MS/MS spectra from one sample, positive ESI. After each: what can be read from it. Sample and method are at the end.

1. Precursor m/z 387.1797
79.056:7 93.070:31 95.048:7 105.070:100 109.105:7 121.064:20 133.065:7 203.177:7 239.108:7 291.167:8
Tentatively Cc1ccc(C2OC3COC(c4ccc(C)cc4)OC3C(C(O)CO)O2)cc1 (C22H26O6, [M+H]+). Eluted at 4.7 min.
Fragment ions: 93.070 C7H9+ | 105.070 C8H9+ | 121.064 C8H9O+ | 133.065 C9H9O+ | 239.108 C16H15O2+
Candidates for C22H26O6 [M+H]+, with the chance of each: Cc1ccc(C2OC3COC(c4ccc(C)cc4)OC3C(C(O)CO)O2)cc1 50% | Cc1cccc(C2OC3COC(c4cccc(C)c4)OC3C(C(O)CO)O2)c1 8% | Cc1ccc(C2OC3COC(c4ccccc4C)OC3C(C(O)CO)O2)cc1 5% | not listed 37%

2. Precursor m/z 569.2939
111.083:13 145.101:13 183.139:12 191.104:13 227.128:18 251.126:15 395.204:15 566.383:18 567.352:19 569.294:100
Tentative composition C27H46NaO11+. This ion alone may not settle the call. Eluted at 4.8 min.
Fragment ions: 145.101 C11H13+ | 183.139 C11H19O2+ | 191.104 C10H16NaO2+ | 227.128 C12H19O4+ | 569.294 C27H46NaO11+ (precursor)

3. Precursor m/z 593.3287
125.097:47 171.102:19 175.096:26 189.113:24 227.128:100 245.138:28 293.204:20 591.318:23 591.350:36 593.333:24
Low-mass fragments fit 125.097 C8H13O+. Formula: undetermined. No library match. Eluted at 4.9 min.

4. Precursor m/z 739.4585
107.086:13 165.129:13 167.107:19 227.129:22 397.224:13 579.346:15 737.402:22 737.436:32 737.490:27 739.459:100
Low-mass fragments fit 107.086 C8H11+. Formula: undetermined. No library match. Eluted at 5.5 min.

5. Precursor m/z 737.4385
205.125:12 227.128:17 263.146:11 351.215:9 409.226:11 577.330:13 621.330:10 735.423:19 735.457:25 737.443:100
Formula: undetermined. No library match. Eluted at 5.7 min.

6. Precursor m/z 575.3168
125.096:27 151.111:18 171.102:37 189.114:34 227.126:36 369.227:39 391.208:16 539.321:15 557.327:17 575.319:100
Low-mass fragments fit 171.102 C9H15O3+. Formula: undetermined. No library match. Eluted at 6.2 min.

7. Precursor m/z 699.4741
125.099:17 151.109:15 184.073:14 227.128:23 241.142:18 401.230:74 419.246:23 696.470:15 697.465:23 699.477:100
Formula: undetermined. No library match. Eluted at 7.9 min.

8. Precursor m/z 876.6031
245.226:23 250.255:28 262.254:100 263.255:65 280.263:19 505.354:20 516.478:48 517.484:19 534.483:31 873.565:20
A weak lead: Hex2Cer 34:2;O3, C46H85NO14, [M+H]+. A better scan would help confirm this. Eluted at 8.0 min.
Fragment ions: 245.226 C18H29+ | 250.255 C17H32N+ | 262.254 C18H32N+ | 280.263 C18H34NO+ | 516.478 C34H62NO2+

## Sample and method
Species: Homo sapiens
Acquired on: maXis
This injection: treatment: immunosuppressant therapy after organ transplant; material: face skin swab; side: Left; clinical group: transplant recipients, chronic illness; extract: methanol 100%; method: reverse phase C18, ESI positive, maXis Impact HD; time: lab visit
Title: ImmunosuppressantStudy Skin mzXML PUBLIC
